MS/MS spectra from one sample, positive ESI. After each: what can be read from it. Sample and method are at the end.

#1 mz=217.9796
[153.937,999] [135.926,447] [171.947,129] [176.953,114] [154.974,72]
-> Reads as inorganic or metal-containing ion. RT = 714 s

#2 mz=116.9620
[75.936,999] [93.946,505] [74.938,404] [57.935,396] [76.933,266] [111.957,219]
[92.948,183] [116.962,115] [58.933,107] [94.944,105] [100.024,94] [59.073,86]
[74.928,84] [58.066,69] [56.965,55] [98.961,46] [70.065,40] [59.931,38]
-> Reads as inorganic or metal-containing ion. RT = 15 s

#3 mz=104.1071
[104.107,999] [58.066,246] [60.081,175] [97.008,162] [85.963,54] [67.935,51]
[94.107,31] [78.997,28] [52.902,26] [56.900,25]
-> [M]+ of C5H14NO, probably Choline, C[N+](C)(C)CCO. Class: Organonitrogen compounds. RT = 17 s.
Peak formulas, by exact mass: 104.107 precursor | 60.081 C3H10N+ protonated trimethylamine | 58.066 C3H8N+ dimethyliminium
Possible structures for C5H14NO [M]+ (probability): Choline, C[N+](C)(C)CCO (90%) | other (10%)

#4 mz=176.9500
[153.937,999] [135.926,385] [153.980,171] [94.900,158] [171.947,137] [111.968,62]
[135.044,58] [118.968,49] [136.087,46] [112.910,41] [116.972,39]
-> Reads as inorganic or metal-containing ion. RT = 713 s

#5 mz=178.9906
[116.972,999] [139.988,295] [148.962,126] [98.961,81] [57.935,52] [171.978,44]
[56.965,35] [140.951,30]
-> Reads as inorganic or metal-containing ion. RT = 14 s

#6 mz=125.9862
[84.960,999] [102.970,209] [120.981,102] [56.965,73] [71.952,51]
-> Probably not a sample metabolite as such: calcium adduct ion, CaC3H4NO2+. RT = 241 s

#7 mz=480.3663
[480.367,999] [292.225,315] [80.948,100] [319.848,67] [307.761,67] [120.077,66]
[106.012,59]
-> Best ion formula, uncertain: C26H51NNaO5+. A better scan would help confirm this. RT = 444 s.
Peak formulas, by exact mass: 480.367 precursor | 292.225 C16H31NNaO2+ (C10H20O3 lost)

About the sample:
MS platform: Q Exactive
Sample metadata: run type: blank
Title: Fecal characterization test dataset
MassIVE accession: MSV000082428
